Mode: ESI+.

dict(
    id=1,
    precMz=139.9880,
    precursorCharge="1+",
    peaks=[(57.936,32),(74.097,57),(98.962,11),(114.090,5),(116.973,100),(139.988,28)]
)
Reads as inorganic or metal-containing ion. A better scan would help confirm this. Confidence 0.78. Retention time: 5.6 min.

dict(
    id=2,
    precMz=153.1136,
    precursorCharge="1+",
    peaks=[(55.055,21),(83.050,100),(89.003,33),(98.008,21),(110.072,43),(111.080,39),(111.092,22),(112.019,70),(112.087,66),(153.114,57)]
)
Composition C7H13N4+; not identified further. Confidence 0.94. Retention time: 4.6 min.
Peak assignments: m/z 153.114 precursor; m/z 112.087 C5H10N3+ loss of C2H3N; m/z 111.092 C6H11N2+ loss of CH2N2; m/z 110.072 C5H8N3+ loss of C2H5N; m/z 55.055 C4H7+ loss of C3H6N4

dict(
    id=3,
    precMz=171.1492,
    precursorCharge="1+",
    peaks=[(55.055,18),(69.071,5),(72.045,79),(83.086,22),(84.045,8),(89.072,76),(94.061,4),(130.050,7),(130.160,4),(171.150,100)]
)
[M+H]+ of C9H18N2O; best candidate, uncertain: 3-Cyclohexyl-1,1-dimethylurea, CN(C)C(=O)NC1CCCCC1. Confidence 0.54. Retention time: 5.3 min.
Structure candidates for C9H18N2O [M+H]+, most likely first: 54% 3-Cyclohexyl-1,1-dimethylurea, CN(C)C(=O)NC1CCCCC1; 46% none of these
Peak assignments: m/z 171.150 precursor; m/z 89.072 C3H9N2O+ loss of C6H10; m/z 84.045 C4H6NO+ loss of C5H13N; m/z 83.086 C6H11+ loss of C3H8N2O; m/z 72.045 C3H6NO+ loss of C6H13N; m/z 69.071 C5H9+ loss of C4H10N2O; m/z 55.055 C4H7+ loss of C5H12N2O

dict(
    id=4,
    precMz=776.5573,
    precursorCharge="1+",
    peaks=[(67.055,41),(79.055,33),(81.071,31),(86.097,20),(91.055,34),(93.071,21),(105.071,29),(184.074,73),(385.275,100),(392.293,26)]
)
Tentative composition C45H79NO7P+. Confidence 0.85. Retention time: 5.2 min.
Peak assignments: m/z 392.293 C24H40O4+•; m/z 184.074 C5H15NO4P+; m/z 105.071 C8H9+; m/z 93.071 C7H9+; m/z 91.055 C7H7+; m/z 86.097 C5H12N+; m/z 81.071 C6H9+; m/z 79.055 C6H7+; m/z 67.055 C5H7+

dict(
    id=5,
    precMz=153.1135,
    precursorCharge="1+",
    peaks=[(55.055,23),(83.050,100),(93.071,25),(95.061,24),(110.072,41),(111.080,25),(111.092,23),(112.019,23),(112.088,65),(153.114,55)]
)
Composition C7H13N4+; not identified further. Confidence 0.94. Retention time: 5.4 min.
Peak assignments: m/z 153.114 precursor; m/z 112.088 C5H10N3+ loss of C2H3N; m/z 111.092 C6H11N2+ loss of CH2N2; m/z 110.072 C5H8N3+ loss of C2H5N; m/z 95.061 C5H7N2+ loss of C2H6N2; m/z 55.055 C4H7+ loss of C3H6N4

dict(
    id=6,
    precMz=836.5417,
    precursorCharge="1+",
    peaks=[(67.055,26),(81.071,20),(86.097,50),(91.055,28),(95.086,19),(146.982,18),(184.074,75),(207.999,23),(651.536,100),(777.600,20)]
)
Composition C46H79NO10P+; not identified further. Class: Glycerophospholipids. Confidence 0.98. Retention time: 5.6 min.
Peak assignments: m/z 184.074 C5H15NO4P+; m/z 95.086 C7H11+; m/z 91.055 C7H7+; m/z 86.097 C5H12N+; m/z 81.071 C6H9+; m/z 67.055 C5H7+

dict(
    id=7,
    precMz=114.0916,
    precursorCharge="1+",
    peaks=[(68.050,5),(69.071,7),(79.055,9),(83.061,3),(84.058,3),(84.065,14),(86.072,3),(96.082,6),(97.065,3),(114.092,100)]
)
Composition C6H12NO+; not identified further. Confidence 1.00. Retention time: 4.2 min.
Peak assignments: m/z 114.092 precursor; m/z 97.065 C6H9O+ loss of NH3; m/z 96.082 C6H10N+ loss of H2O; m/z 79.055 C6H7+ loss of H2O + NH3; m/z 69.071 C5H9+ loss of CH3NO; m/z 68.050 C4H6N+ loss of C2H6O

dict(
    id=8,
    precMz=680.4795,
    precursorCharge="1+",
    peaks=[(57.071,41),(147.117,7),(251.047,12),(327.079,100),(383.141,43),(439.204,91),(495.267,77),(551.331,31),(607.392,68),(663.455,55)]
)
Tentative composition C42H67NO4P+. Class: Organic phosphoric acids and derivatives. Confidence 0.85. Retention time: 5.0 min.
Peak assignments: m/z 663.455 C42H64O4P+ loss of NH3; m/z 551.331 C34H48O4P+ loss of C8H19N; m/z 495.267 C30H40O4P+ loss of C12H27N; m/z 439.204 C26H32O4P+; m/z 251.047 C12H12O4P+; m/z 147.117 C11H15+; m/z 57.071 C4H9+

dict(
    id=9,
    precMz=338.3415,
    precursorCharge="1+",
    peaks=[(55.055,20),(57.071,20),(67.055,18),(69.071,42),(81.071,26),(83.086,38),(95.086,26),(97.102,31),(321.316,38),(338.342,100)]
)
Likely formula C22H43NO ([M+H]+, ion C22H44NO+). Class: Fatty Acyls. A better scan would help confirm this. Confidence 0.91. Retention time: 4.4 min.
Peak assignments: m/z 338.342 precursor; m/z 321.316 C22H41O+ loss of NH3; m/z 97.102 C7H13+; m/z 95.086 C7H11+; m/z 83.086 C6H11+; m/z 81.071 C6H9+; m/z 69.071 C5H9+; m/z 67.055 C5H7+; m/z 57.071 C4H9+; m/z 55.055 C4H7+

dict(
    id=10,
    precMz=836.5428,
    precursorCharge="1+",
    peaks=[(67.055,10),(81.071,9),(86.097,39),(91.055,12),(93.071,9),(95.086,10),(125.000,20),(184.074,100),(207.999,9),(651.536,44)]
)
Likely formula C46H78NO10P ([M+H]+, ion C46H79NO10P+). Class: Glycerophospholipids. A better scan would help confirm this. Confidence 0.79. Retention time: 5.4 min.
Peak assignments: m/z 184.074 C5H15NO4P+; m/z 125.000 C2H6O4P+; m/z 95.086 C7H11+; m/z 93.071 C7H9+; m/z 91.055 C7H7+; m/z 86.097 C5H12N+; m/z 81.071 C6H9+; m/z 67.055 C5H7+

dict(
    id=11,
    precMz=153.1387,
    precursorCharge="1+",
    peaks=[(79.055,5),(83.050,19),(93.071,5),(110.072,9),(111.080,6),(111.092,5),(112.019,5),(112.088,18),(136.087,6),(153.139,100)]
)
Tentative composition C9H17N2+. A better scan would help confirm this. Retention time: 5.4 min.

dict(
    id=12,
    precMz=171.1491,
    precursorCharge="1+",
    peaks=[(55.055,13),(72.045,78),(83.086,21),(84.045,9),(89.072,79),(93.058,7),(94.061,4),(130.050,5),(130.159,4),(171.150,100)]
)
Likely formula C9H18N2O ([M+H]+, ion C9H19N2O+). Confidence 0.88. Retention time: 4.9 min.
Structure candidates for C9H18N2O [M+H]+, most likely first: 27% 3-Cyclohexyl-1,1-dimethylurea, CN(C)C(=O)NC1CCCCC1; 73% none of these
Peak assignments: m/z 171.150 precursor; m/z 89.072 C3H9N2O+ loss of C6H10; m/z 84.045 C4H6NO+ loss of C5H13N; m/z 83.086 C6H11+ loss of C3H8N2O; m/z 72.045 C3H6NO+ loss of C6H13N; m/z 55.055 C4H7+ loss of C5H12N2O

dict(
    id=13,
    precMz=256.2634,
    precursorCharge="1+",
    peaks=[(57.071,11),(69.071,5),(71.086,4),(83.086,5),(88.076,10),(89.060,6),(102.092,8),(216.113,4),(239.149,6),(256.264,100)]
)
Likely formula C16H33NO ([M+H]+, ion C16H34NO+). Confidence 0.87. Retention time: 5.0 min.
Structure candidates for C16H33NO [M+H]+, most likely first: 17% Palmitamide, CCCCCCCCCCCCCCCC(N)=O; 6% 4-Dodecylmorpholine, CCCCCCCCCCCCN1CCOCC1; 77% none of these
Peak assignments: m/z 256.264 precursor; m/z 102.092 C5H12NO+ loss of C11H22; m/z 88.076 C4H10NO+ loss of C12H24; m/z 83.086 C6H11+ loss of C10H23NO; m/z 71.086 C5H11+ loss of C11H23NO; m/z 69.071 C5H9+ loss of C11H25NO; m/z 57.071 C4H9+ loss of C12H25NO

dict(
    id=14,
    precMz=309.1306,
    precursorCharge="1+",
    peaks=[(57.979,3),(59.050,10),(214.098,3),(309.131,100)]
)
Tentative composition C14H22NaO6+. Confidence 0.82. Retention time: 4.7 min.
Structure candidates for C14H22O6 [M+Na]+, most likely first: 6% bis(2-methoxyethyl) cyclohex-4-ene-1,2-dicarboxylate, COCCOC(=O)C1CC=CCC1C(=O)OCCOC; 4% bis(2-methoxyethyl) cyclohex-3-ene-1,2-dicarboxylate, COCCOC(=O)C1C=CCCC1C(=O)OCCOC; 90% none of these
Peak assignments: m/z 309.131 precursor; m/z 59.050 C3H7O+

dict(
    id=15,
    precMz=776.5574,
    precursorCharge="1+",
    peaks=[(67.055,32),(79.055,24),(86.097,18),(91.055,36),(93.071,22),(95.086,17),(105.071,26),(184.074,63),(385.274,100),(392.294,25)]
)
Tentative composition C45H79NO7P+. Class: Glycerophospholipids. Confidence 0.85. Retention time: 5.0 min.
Peak assignments: m/z 392.294 C20H43NO4P+; m/z 184.074 C5H15NO4P+; m/z 105.071 C8H9+; m/z 95.086 C7H11+; m/z 93.071 C7H9+; m/z 91.055 C7H7+; m/z 86.097 C5H12N+; m/z 79.055 C6H7+; m/z 67.055 C5H7+

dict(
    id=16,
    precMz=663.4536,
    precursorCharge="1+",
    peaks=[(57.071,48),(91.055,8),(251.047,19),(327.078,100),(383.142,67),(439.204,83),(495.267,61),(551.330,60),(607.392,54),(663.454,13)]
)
Small ions: 91.055 C7H7+, 57.071 C4H9+. Retention time: 5.0 min.

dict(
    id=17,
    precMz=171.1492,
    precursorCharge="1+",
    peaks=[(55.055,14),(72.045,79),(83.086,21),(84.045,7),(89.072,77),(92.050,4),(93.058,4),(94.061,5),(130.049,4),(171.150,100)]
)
Likely formula C9H18N2O ([M+H]+, ion C9H19N2O+). Confidence 0.88. Retention time: 4.6 min.
Structure candidates for C9H18N2O [M+H]+, most likely first: 27% 3-Cyclohexyl-1,1-dimethylurea, CN(C)C(=O)NC1CCCCC1; 73% none of these
Peak assignments: m/z 171.150 precursor; m/z 92.050 C6H6N+ loss of C3H13NO; m/z 89.072 C3H9N2O+ loss of C6H10; m/z 84.045 C4H6NO+ loss of C5H13N; m/z 83.086 C6H11+ loss of C3H8N2O; m/z 72.045 C3H6NO+ loss of C6H13N; m/z 55.055 C4H7+ loss of C5H12N2O

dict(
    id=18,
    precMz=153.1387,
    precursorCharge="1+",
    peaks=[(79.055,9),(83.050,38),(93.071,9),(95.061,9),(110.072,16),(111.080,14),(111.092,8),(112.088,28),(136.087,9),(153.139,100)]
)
Tentative composition C9H17N2+. A better scan would help confirm this. Retention time: 4.9 min.

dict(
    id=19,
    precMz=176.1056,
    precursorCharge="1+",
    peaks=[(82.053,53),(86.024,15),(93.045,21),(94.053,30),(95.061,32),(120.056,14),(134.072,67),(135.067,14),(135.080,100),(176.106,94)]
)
Small ions: 135.067 C6H7N4+, 134.072 C7H8N3+, 120.056 C6H6N3+, 86.024 C3H4NO2+. Retention time: 4.2 min.

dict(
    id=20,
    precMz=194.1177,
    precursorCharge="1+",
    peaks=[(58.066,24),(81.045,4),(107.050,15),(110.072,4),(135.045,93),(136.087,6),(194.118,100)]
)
Likely formula C11H16NO2 ([M]+, ion C11H16NO2+). Confidence 0.87. Retention time: 4.5 min.
Structure candidates for C11H16NO2 [M]+, most likely first: 57% (4-carboxyphenyl)methyl-trimethylazanium, C[N+](C)(C)Cc1ccc(C(=O)O)cc1; 6% (3-carboxyphenyl)methyl-trimethylazanium, C[N+](C)(C)Cc1cccc(C(=O)O)c1; 37% none of these
Peak assignments: m/z 194.118 precursor; m/z 135.045 C8H7O2+ loss of C3H9N; m/z 107.050 C7H7O+ loss of C4H9NO; m/z 58.066 C3H8N+ loss of C8H8O2

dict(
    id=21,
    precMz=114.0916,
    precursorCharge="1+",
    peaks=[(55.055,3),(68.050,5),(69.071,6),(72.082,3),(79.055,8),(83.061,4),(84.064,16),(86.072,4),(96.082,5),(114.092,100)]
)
Composition C6H12NO+; not identified further. Confidence 1.00. Retention time: 4.5 min.
Peak assignments: m/z 114.092 precursor; m/z 96.082 C6H10N+ loss of H2O; m/z 79.055 C6H7+ loss of H2O + NH3; m/z 72.082 C4H10N+ loss of C2H2O; m/z 69.071 C5H9+ loss of CH3NO; m/z 68.050 C4H6N+ loss of C2H6O; m/z 55.055 C4H7+ loss of C2H5NO

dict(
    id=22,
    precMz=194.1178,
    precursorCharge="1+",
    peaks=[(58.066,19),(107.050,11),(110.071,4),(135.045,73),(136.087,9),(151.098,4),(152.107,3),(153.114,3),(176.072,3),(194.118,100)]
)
Likely formula C11H16NO2 ([M]+, ion C11H16NO2+). Confidence 0.86. Retention time: 4.7 min.
Structure candidates for C11H16NO2 [M]+, most likely first: 57% (4-carboxyphenyl)methyl-trimethylazanium, C[N+](C)(C)Cc1ccc(C(=O)O)cc1; 6% (3-carboxyphenyl)methyl-trimethylazanium, C[N+](C)(C)Cc1cccc(C(=O)O)c1; 37% none of these
Peak assignments: m/z 194.118 precursor; m/z 135.045 C8H7O2+ loss of C3H9N; m/z 107.050 C7H7O+ loss of C4H9NO; m/z 58.066 C3H8N+ loss of C8H8O2

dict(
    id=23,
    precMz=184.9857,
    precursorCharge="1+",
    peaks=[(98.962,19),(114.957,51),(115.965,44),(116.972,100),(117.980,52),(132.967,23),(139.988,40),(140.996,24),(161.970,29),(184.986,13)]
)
Reads as inorganic or metal-containing ion. Confidence 0.80. Retention time: 4.9 min.

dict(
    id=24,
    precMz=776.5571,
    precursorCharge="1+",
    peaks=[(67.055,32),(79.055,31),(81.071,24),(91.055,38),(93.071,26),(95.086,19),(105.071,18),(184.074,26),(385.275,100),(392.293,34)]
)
Tentative composition C45H79NO7P+. Class: Glycerophospholipids. Confidence 0.85. Retention time: 4.2 min.
Peak assignments: m/z 392.293 C20H43NO4P+; m/z 184.074 C5H15NO4P+; m/z 105.071 C8H9+; m/z 95.086 C7H11+; m/z 93.071 C7H9+; m/z 91.055 C7H7+; m/z 81.071 C6H9+; m/z 79.055 C6H7+; m/z 67.055 C5H7+

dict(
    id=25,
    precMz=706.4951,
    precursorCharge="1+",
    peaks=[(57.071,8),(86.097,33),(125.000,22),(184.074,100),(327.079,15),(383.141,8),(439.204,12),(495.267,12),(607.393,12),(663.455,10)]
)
Small ions: 86.097 C5H12N+, 57.071 C4H9+. Retention time: 5.2 min.

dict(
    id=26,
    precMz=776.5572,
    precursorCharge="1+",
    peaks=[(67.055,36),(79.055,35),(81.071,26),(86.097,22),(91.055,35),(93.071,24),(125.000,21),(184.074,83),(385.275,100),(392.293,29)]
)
Tentative composition C45H79NO7P+. Confidence 0.85. Retention time: 4.6 min.
Peak assignments: m/z 392.293 C20H43NO4P+; m/z 184.074 C5H15NO4P+; m/z 125.000 C2H6O4P+; m/z 93.071 C7H9+; m/z 91.055 C7H7+; m/z 86.097 C5H12N+; m/z 81.071 C6H9+; m/z 79.055 C6H7+; m/z 67.055 C5H7+

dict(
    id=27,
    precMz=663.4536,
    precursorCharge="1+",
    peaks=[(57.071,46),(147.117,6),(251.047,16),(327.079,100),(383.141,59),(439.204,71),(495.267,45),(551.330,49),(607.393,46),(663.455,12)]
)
Small ions: 147.117 C11H15+, 57.071 C4H9+. Retention time: 5.2 min.

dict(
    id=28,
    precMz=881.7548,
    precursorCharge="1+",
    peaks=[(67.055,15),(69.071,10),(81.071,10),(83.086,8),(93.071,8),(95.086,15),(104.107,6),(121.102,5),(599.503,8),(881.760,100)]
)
Likely formula C55H102O6 ([M+Na]+, ion C55H102NaO6+). Class: Glycerolipids. Confidence 0.87. Retention time: 5.4 min.
Peak assignments: m/z 881.760 precursor; m/z 599.503 C37H68NaO4+; m/z 121.102 C9H13+; m/z 95.086 C7H11+; m/z 93.071 C7H9+; m/z 83.086 C6H11+; m/z 81.071 C6H9+; m/z 69.071 C5H9+; m/z 67.055 C5H7+

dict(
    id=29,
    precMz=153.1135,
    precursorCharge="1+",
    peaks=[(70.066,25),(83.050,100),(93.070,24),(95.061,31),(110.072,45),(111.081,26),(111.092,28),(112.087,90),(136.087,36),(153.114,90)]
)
Composition C7H13N4+; not identified further. Confidence 0.94. Retention time: 5.2 min.
Peak assignments: m/z 153.114 precursor; m/z 136.087 C7H10N3+ loss of NH3; m/z 112.087 C5H10N3+ loss of C2H3N; m/z 111.092 C6H11N2+ loss of CH2N2; m/z 110.072 C5H8N3+ loss of C2H5N; m/z 95.061 C5H7N2+ loss of C2H6N2; m/z 70.066 C4H8N+ loss of C3H5N3

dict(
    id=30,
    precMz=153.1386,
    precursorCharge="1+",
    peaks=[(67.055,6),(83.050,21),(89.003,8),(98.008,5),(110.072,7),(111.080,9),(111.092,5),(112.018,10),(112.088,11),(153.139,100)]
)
Composition C9H17N2+; not identified further. Another ion of the same compound would help confirm this. Retention time: 4.5 min.

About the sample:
Organism: Mus musculus
Instrument: Q Exactive Plus
Preparation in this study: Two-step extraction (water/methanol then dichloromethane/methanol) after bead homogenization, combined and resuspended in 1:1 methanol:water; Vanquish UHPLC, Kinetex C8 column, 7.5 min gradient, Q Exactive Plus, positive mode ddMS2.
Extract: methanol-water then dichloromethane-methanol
Material: lung tissue
Method: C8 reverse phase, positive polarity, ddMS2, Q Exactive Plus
Treatment: influenza A virus infection
Health: influenza
Latitude and longitude as deposited: 35.19 N, 97.44 W
Title: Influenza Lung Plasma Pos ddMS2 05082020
